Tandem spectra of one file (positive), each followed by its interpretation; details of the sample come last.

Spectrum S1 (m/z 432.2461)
432.2466;1000[C21H35N3NaO5+ (precursor)] 335.1947;275 430.2318;69 289.1929;68 236.1237;40 430.3184;37 336.1965;36 417.3403;35 133.1017;32[C10H13+] 317.2115;30[C20H29O3+]
Interpretation: Ion formula probably C21H35N3NaO5+. A better scan would help confirm this. Eluted at 4.3 min.

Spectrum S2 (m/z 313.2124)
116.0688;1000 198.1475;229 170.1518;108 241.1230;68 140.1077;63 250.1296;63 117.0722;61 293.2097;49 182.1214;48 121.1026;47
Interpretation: Ion formula probably C16H29N2O4+. A better scan would help confirm this. Some main peaks are unassigned, so the spectrum may be mixed. Eluted at 4.1 min.

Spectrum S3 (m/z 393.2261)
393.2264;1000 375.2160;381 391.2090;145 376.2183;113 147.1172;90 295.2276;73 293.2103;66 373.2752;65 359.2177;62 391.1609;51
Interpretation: Small ions: 147.1172 C11H15+. Eluted at 4.2 min.

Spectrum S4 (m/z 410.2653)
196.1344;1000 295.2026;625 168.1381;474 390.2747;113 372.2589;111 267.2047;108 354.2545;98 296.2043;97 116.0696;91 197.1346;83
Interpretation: Ion formula probably C21H36N3O5+. A better scan would help confirm this. Eluted at 4.4 min.

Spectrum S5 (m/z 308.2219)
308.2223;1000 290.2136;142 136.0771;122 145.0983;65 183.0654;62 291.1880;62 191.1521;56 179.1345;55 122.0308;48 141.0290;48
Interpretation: Ion formula probably C18H30NO3+. A better scan would help confirm this. Eluted at 4.2 min.

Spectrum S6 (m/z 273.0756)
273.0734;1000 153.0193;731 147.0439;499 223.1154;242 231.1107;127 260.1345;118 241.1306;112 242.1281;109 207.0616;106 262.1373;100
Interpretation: Composition C15H13O5+; not identified further. Eluted at 4.3 min.

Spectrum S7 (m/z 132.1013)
132.1012;1000[C6H14NO2+ (precursor)] 86.0953;715[C5H12N+ (CH2O2 lost)] 87.0975;51 86.0746;36 113.9622;31 88.9506;29 100.9404;29 122.0214;25 84.8679;15
Interpretation: Tentatively Leucine, CC(C)CC(N)C(=O)O or a related isomer (C6H13NO2, [M+H]+). Class: Carboxylic acids and derivatives. Eluted at 4.4 min.
Ranked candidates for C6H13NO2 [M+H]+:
  Leucine, CC(C)CC(N)C(=O)O, p=61%
  Isoleucine, CCC(C)C(N)C(=O)O, p=7%
  something else, p=32%

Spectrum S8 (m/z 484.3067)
484.3071;1000[C29H42NO5+ (precursor)] 369.2428;107[C24H33O3+] 387.2532;48[C24H35O4+ (C5H7NO lost)] 370.2460;37 351.2337;28 466.2952;20[C29H40NO4+ (H2O lost)] 233.1431;18 209.1318;18[C16H17+] 388.2563;18 210.1378;15
Interpretation: Ion formula probably C29H42NO5+. Eluted at 4.4 min.

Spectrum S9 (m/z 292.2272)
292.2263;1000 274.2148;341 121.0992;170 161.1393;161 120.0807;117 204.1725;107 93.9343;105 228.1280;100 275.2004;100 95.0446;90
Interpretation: Composition C18H30NO2+; not identified further. Eluted at 4.2 min.

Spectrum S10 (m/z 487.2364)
353.2486;1000[C21H37O2S+] 371.2577;717[C21H39O3S+] 469.2250;404[C24H37O7S+ (H2O lost)] 389.2668;314[C24H37O4+ (H2O4S lost)] 335.2352;273 197.1328;257[C15H17+] 485.2905;253 484.3006;249 307.2430;201[C20H35S+] 369.1980;194
Interpretation: Ion formula probably C24H39O8S+. Eluted at 4.5 min.

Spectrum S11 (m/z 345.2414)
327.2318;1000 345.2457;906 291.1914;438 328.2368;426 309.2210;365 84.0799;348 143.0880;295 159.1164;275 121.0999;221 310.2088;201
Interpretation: Small ions: 159.1164 C12H15+, 121.0999 C9H13+, 84.0799 C5H10N+. Eluted at 4.4 min.

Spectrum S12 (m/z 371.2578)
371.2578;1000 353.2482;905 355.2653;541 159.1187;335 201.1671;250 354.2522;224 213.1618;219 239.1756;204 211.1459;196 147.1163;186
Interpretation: Composition C24H35O3+; not identified further. Eluted at 4.5 min.

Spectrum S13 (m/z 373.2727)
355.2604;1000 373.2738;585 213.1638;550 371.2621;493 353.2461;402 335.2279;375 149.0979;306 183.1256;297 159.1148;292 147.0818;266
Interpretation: Ion formula probably C24H37O3+. Some main peaks are unassigned, so the spectrum may be mixed. Eluted at 4.5 min.

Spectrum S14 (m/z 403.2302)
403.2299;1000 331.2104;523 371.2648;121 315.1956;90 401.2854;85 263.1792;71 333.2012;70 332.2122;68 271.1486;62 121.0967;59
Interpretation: Ion C24H35O3S+, likely [M+H]+ of C24H34O3S; structure open. Eluted at 4.2 min.

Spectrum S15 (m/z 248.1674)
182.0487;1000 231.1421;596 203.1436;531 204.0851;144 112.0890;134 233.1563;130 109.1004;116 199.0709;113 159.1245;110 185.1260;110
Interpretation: Ion formula probably C12H26NO2S+. A better scan would help confirm this. Some main peaks are unassigned, so the spectrum may be mixed. Eluted at 4.5 min.

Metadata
Organism or sample type: Mus musculus
Acquired on: maXis
Study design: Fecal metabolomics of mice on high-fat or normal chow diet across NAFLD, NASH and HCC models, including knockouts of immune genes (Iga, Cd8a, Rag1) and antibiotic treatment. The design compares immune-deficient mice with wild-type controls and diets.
Time: 6 months
Treatment: high-fat diet
Strain: C57Bl/6
Material: feces
Extract: ethanol-water (9:1)
Antibiotics: none
Method: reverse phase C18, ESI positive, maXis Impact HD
Health: NASH, obesity, CD8KO
Genotype: Cd8a knockout
Study: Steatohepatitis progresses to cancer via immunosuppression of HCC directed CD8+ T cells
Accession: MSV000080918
